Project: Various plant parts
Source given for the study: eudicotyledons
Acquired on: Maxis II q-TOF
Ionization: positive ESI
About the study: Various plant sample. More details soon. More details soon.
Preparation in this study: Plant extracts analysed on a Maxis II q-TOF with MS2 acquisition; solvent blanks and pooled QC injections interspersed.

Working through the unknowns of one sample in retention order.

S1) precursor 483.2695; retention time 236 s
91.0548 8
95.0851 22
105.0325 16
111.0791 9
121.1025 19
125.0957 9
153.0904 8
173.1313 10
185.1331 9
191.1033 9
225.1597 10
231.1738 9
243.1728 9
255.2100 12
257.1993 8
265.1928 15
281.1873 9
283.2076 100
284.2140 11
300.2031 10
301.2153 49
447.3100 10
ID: Small ions: 173.1313 C13H17+, 95.0851 C7H11+, 91.0548 C7H7+. No confident formula. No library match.

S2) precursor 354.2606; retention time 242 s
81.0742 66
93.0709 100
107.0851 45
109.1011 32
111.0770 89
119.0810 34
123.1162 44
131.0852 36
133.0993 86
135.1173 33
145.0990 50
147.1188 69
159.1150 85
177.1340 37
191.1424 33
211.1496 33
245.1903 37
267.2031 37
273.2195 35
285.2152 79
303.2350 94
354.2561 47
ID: Tentative composition C20H36NO4+. Much of the strong signal is not assigned to this ion.

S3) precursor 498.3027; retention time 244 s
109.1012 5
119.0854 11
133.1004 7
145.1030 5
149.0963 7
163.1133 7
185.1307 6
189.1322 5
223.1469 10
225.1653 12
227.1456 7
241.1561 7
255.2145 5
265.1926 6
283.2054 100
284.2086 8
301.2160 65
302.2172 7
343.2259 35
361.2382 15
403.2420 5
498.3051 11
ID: Likely formula C26H40O8 ([M+NH4]+, ion C26H44NO8+). Much of the strong signal is not assigned to this ion.
